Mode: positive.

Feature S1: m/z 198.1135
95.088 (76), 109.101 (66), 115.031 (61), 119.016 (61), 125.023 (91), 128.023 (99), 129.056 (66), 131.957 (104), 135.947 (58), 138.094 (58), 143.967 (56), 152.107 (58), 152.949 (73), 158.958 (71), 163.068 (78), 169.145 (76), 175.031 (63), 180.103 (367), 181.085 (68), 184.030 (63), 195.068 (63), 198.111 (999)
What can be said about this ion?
Likely formula C10H15NO3 ([M+H]+, ion C10H16NO3+). tR 32 s.

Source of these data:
Species: Homo sapiens
Acquired on: impact
Material: feces
Extract: ethanol-water (9:1)
Time: day 12
Clinical group: healthy
Method: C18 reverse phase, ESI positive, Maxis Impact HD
Data set: Malawi Legume Study
